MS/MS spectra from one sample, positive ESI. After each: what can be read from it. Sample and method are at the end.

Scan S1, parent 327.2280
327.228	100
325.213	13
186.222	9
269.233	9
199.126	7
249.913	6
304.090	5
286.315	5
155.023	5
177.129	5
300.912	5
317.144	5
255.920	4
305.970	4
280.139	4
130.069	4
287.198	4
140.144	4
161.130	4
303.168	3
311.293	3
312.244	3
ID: Tentative composition C20H32NaO2+. This ion alone may not settle the call. It comes off at 10.5 min.

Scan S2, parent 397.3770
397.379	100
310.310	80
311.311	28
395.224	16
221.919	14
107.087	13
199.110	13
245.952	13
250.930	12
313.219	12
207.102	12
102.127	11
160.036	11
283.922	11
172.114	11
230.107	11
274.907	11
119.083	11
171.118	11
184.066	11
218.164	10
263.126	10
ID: Tentative composition C24H49N2O2+. This scan alone may not settle the call. It comes off at 10.1 min.

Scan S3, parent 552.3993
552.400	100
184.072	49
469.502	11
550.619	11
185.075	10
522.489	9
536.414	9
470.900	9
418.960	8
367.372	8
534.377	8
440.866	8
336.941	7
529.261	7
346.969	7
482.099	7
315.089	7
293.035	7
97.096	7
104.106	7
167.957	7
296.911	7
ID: Tentative composition C28H59NO7P+. This scan alone may not settle the call. It comes off at 10.4 min.

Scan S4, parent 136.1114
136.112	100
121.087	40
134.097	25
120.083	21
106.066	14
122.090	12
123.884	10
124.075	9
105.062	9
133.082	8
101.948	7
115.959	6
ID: The ion is C9H14N+. This scan alone may not settle the call. It comes off at 11.3 min.

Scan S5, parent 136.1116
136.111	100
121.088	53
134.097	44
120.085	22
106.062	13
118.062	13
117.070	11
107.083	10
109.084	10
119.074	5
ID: The ion is C9H14N+. This scan alone may not settle the call. It comes off at 10.8 min.

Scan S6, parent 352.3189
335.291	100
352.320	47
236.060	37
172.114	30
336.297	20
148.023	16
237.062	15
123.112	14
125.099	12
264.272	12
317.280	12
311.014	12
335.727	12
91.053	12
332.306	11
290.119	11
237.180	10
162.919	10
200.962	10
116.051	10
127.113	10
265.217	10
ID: Tentative composition C22H42NO2+. This scan alone may not settle the call. Much of the strong signal is not assigned to this ion. It comes off at 11.2 min.

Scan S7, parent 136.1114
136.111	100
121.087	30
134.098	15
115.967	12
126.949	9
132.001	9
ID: Tentative composition C9H14N+. It comes off at 10.2 min.

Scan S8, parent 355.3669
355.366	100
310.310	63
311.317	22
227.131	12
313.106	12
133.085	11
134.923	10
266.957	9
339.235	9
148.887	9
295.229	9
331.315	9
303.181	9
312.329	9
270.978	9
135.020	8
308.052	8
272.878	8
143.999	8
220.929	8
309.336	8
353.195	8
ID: Tentative composition C22H47N2O+. This scan alone may not settle the call. It comes off at 10.2 min.

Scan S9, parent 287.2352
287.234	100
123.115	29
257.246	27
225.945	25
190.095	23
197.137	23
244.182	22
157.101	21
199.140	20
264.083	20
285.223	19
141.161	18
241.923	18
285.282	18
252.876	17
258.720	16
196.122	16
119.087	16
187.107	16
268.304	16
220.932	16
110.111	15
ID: Tentative composition C20H31O+. This scan alone may not settle the call. Much of the strong signal is not assigned to this ion. It comes off at 10.1 min.

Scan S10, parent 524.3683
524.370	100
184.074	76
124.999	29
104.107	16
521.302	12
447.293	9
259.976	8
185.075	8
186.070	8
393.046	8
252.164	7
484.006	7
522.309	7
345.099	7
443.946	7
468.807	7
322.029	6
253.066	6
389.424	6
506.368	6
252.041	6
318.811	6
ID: The ion is C26H55NO7P+. This scan alone may not settle the call. Estimated probability 0.97. It comes off at 10.2 min.
Assigned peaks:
- 524.370: precursor
- 124.999: C2H6O4P+
- 104.107: C5H14NO+

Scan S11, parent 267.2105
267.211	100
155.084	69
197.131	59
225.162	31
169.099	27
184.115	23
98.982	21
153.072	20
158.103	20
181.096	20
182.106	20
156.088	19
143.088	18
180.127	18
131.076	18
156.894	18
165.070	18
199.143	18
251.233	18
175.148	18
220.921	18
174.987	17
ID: Tentative composition C20H27+. This scan alone may not settle the call. Much of the strong signal is not assigned to this ion. It comes off at 10.5 min.

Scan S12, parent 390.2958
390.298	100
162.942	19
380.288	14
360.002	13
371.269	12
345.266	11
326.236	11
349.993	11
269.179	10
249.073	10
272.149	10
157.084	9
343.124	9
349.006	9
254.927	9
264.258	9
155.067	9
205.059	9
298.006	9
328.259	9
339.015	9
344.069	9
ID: Tentative composition C22H41NNaO3+. This ion alone may not settle the call. It comes off at 10.6 min.

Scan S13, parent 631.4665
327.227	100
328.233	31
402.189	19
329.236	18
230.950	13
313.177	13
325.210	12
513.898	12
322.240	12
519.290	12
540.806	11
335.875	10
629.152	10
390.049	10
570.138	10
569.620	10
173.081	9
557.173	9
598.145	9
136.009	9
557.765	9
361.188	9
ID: Tentative composition C40H64NaO4+. This scan alone may not settle the call. Much of the strong signal is not assigned to this ion. It comes off at 10.6 min.

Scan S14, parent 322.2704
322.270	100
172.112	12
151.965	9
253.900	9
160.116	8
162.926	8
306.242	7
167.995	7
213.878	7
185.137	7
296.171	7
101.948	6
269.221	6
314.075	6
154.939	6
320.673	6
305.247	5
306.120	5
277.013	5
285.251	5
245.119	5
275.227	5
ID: The ion is C18H37NNaO2+. This ion alone may not settle the call. It comes off at 10.7 min.

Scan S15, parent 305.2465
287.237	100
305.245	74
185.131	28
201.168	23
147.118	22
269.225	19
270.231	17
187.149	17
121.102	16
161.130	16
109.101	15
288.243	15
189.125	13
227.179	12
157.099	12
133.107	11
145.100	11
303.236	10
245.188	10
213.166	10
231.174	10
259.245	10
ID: Likely formula C20H32O2 ([M+H]+, ion C20H33O2+). Estimated probability 0.85. It comes off at 10.0 min.
Chance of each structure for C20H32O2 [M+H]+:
- mestanolone, CC12CCC(=O)CC1CCC1C2CCC2(C)C1CCC2(C)O (29%)
- CC1=CCC(C(C)C)C2C1C1CC3(C)CCCC(C)(O3)C2O1 (4%)
- cladiellin (cladiella-6Z,11(17)-dien-3-ol), C=C1CCC(C(C)C)C2C1C1CC(C)=CCCC(C)(O)C2O1 (4%)
- CC(=CC=CC(C)(C)O)C1CCC2(C)CC3OC3(C)CCC12 (4%)
- not listed (59%)
Assigned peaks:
- 305.245: precursor
- 287.237: C20H31O+
- 269.225: C20H29+
- 245.188: C17H25O+
- 231.174: C16H23O+
- 227.179: C17H23+
- 189.125: C13H17O+
- 187.149: C14H19+
- 157.099: C12H13+
- 147.118: C11H15+
- 145.100: C11H13+
- 121.102: C9H13+
- 109.101: C8H13+

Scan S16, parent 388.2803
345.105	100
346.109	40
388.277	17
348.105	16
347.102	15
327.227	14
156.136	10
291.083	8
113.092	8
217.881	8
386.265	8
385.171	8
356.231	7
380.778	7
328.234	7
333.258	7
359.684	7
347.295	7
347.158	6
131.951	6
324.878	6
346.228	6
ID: Tentative composition C22H39NNaO3+. This ion alone may not settle the call. Much of the strong signal is not assigned to this ion. It comes off at 10.1 min.

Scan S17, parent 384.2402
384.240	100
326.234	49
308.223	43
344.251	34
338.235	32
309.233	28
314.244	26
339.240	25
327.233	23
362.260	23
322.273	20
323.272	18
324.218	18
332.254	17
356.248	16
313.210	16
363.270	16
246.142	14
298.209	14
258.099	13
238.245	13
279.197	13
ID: Neutral losses: CH2O2 to 338.235, C2H4O2 to 324.218. It comes off at 10.7 min.

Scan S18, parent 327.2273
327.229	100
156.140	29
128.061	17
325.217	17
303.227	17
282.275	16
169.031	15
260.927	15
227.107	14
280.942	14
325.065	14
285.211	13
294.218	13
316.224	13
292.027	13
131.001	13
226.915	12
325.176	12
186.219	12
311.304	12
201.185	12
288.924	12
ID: Tentative composition C20H32NaO2+. This ion alone may not settle the call. Much of the strong signal is not assigned to this ion. It comes off at 11.1 min.

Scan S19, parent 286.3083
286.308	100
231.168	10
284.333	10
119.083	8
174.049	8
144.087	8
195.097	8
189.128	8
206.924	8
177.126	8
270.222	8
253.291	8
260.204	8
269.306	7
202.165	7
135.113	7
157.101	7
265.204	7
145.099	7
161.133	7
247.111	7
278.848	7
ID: Tentative composition C18H40NO+. This scan alone may not settle the call. It comes off at 10.4 min.

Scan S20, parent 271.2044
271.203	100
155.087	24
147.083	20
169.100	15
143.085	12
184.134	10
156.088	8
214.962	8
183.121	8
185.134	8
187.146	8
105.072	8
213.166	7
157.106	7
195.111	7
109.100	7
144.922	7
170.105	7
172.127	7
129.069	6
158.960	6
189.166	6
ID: Tentative composition C19H27O+. This scan alone may not settle the call. It comes off at 11.3 min.

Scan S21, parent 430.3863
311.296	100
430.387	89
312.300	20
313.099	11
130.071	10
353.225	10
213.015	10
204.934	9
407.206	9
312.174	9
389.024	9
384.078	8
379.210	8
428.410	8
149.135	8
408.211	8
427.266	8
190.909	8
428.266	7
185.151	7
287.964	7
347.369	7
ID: Tentative composition C25H52NO4+. This scan alone may not settle the call. Estimated probability 0.68. It comes off at 10.5 min.
Assigned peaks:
- 430.387: precursor
- 311.296: C20H39O2+

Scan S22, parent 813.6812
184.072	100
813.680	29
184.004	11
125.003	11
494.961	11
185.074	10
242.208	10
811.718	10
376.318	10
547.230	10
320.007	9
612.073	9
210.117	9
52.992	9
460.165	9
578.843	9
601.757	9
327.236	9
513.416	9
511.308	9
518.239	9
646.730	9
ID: Tentatively the lipid SM 42:2;O2 (C47H93N2O6P, [M+H]+). Estimated probability 0.60. It comes off at 10.8 min.
Assigned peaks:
- 813.680: precursor
- 376.318: C24H42NO2+
- 242.208: C14H28NO2+
- 184.072: C5H15NO4P+

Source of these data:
Organism: Streptococcus sp. C150
Acquired on: maXis
Sample: material: biofilm extract
Title: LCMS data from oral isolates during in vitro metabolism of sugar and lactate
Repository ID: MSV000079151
